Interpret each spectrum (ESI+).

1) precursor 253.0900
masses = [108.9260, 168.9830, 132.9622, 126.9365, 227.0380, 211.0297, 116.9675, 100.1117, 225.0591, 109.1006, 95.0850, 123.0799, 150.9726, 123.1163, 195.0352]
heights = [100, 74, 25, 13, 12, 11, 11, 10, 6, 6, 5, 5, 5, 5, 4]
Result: Small ions: 123.0799 C8H11O+, 109.1006 C8H13+, 95.0850 C7H11+. RT = 4486 s

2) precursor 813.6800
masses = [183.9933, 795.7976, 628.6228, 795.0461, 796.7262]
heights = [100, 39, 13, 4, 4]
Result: Tentative composition C47H94N2O6P+. RT = 4499 s

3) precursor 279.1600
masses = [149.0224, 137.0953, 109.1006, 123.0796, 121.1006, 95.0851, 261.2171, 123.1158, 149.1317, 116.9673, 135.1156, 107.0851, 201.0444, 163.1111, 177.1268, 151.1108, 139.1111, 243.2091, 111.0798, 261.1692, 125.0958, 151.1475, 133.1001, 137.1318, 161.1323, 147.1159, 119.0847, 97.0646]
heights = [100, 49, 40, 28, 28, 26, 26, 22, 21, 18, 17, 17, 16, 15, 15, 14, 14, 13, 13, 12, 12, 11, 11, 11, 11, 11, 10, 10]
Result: Tentative formulas, best first: C13H27O4S+ 0.50. Small ions: 163.1111 C11H15O+, 161.1323 C12H17+, 151.1475 C11H19+, 149.1317 C11H17+, 147.1159 C11H15+, 139.1111 C9H15O+, 137.1318 C10H17+, 135.1156 C10H15+, 133.1001 C10H13+, 125.0958 C8H13O+, 123.1158 C9H15+, 121.1006 C9H13+, 119.0847 C9H11+, 111.0798 C7H11O+, 109.1006 C8H13+, 107.0851 C8H11+, 97.0646 C6H9O+, 95.0851 C7H11+. RT = 4645 s

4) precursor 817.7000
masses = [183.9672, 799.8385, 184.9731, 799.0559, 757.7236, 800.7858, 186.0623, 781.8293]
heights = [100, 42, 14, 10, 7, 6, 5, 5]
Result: Tentative composition C47H96N2O6P+. The selected precursor is its M+2 isotope peak. RT = 4460 s

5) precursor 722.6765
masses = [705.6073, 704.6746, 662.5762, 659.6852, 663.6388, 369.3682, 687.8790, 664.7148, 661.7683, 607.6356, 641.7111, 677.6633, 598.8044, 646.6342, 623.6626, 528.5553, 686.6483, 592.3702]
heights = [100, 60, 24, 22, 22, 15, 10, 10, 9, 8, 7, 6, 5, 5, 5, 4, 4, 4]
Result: Tentative composition C49H88NO2+. A better scan would help confirm this. RT = 4422 s

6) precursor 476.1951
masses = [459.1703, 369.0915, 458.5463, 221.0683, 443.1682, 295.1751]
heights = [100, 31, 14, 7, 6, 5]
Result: Likely siloxane background ion. A better scan would help confirm this. (p = 0.93). RT = 4643 s

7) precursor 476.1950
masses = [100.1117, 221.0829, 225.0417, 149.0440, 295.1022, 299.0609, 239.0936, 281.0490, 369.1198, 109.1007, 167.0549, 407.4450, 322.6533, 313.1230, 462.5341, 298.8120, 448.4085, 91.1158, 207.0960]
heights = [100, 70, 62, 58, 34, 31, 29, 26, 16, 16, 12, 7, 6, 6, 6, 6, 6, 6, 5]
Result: Small ions: 109.1007 C8H13+, 100.1117 C6H14N+. RT = 4510 s

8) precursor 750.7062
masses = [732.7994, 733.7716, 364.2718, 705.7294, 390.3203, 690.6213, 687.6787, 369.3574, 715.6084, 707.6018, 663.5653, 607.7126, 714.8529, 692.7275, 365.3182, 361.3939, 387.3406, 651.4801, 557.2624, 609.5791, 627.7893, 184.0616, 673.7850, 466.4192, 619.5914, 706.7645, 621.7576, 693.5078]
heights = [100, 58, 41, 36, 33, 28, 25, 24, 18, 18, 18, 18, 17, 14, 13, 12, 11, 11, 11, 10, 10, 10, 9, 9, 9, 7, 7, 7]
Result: Tentative composition C51H92NO2+. Some main peaks are unassigned, so the spectrum may be mixed. RT = 4471 s

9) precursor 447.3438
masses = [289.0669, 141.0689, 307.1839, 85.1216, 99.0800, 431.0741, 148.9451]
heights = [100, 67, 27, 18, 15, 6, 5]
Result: Small ions: 141.0689 C11H9+, 99.0800 C6H11O+. RT = 4539 s

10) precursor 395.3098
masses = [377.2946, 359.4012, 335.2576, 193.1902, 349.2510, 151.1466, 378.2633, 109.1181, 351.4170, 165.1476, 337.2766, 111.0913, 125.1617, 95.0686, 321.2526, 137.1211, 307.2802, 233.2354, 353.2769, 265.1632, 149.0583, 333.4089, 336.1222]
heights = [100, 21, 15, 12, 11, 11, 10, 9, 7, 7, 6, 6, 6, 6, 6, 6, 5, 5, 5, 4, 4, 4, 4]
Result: Small ions: 151.1466 C11H19+, 111.0913 C6H11N2+. RT = 4697 s

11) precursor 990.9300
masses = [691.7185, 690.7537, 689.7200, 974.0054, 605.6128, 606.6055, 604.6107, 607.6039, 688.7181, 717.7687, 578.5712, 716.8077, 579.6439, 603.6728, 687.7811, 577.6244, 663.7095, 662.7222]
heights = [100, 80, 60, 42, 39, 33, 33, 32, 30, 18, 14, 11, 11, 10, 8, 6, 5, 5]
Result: Tentative composition C63H122NO6+. The selected precursor is its M+2 isotope peak. RT = 4401 s

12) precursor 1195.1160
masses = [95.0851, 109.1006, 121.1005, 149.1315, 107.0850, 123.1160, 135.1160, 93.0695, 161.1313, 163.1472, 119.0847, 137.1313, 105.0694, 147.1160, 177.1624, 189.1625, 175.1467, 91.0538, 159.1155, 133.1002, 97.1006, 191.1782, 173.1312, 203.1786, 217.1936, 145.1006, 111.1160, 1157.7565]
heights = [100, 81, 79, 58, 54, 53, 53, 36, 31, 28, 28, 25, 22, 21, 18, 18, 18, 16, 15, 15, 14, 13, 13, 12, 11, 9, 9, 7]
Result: Small ions: 173.1312 C13H17+, 163.1472 C12H19+, 161.1313 C12H17+, 159.1155 C12H15+, 149.1315 C11H17+, 147.1160 C11H15+, 145.1006 C11H13+, 137.1313 C10H17+, 135.1160 C10H15+, 133.1002 C10H13+, 123.1160 C9H15+, 121.1005 C9H13+, 119.0847 C9H11+, 111.1160 C8H15+, 109.1006 C8H13+, 107.0850 C8H11+, 105.0694 C8H9+, 97.1006 C7H13+, 95.0851 C7H11+, 93.0695 C7H9+, 91.0538 C7H7+. RT = 4426 s

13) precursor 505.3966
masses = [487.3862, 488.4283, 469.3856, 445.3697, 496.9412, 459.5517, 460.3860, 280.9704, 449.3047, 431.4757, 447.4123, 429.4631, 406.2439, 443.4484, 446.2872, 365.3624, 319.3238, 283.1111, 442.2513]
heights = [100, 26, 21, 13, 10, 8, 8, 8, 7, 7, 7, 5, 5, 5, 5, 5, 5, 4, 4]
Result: Tentative composition C30H53N2O4+. (p = 0.54). RT = 4469 s.
Peak assignments: 487.3862 C30H51N2O3+ (H2O lost)

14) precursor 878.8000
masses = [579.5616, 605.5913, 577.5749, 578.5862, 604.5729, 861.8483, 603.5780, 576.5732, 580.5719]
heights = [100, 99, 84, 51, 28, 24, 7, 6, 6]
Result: Tentative composition C55H106NO6+. The selected precursor is its M+2 isotope peak. RT = 4438 s

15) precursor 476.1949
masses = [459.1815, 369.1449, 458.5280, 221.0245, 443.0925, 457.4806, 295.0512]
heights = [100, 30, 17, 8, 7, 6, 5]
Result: Likely siloxane background ion. A better scan would help confirm this. (p = 0.93). RT = 4576 s

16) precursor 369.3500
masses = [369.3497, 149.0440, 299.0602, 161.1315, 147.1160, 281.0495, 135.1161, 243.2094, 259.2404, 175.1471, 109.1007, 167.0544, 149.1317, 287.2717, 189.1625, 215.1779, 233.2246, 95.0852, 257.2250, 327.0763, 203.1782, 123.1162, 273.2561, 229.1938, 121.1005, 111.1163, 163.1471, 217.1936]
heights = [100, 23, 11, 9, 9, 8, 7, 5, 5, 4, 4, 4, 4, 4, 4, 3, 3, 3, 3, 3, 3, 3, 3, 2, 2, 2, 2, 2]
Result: Small ions: 163.1471 C12H19+, 161.1315 C12H17+, 149.1317 C11H17+, 147.1160 C11H15+, 135.1161 C10H15+, 123.1162 C9H15+, 121.1005 C9H13+, 111.1163 C8H15+, 109.1007 C8H13+, 95.0852 C7H11+. RT = 4512 s

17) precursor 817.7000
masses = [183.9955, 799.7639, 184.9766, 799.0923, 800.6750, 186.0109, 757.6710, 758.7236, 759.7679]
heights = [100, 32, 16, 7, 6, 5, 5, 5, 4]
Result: Tentative composition C47H96N2O6P+. The selected precursor is its M+2 isotope peak. RT = 4727 s

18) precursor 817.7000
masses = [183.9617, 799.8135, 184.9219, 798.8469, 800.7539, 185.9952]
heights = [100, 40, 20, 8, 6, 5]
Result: Tentative composition C47H96N2O6P+. The selected precursor is its M+2 isotope peak. RT = 4529 s

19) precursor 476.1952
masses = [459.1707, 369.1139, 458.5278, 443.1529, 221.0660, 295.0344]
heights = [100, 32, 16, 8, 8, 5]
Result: Neutral losses: NH3 to 459.1707. RT = 4385 s

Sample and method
Organism or sample type: Mus musculus
Instrument: LTQ Orbitrap Velos
Study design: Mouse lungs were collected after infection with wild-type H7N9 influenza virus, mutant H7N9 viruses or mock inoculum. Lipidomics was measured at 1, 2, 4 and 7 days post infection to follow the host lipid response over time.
Time: 7 days
Method: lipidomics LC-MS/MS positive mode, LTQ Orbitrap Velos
Material: lung
Dataset: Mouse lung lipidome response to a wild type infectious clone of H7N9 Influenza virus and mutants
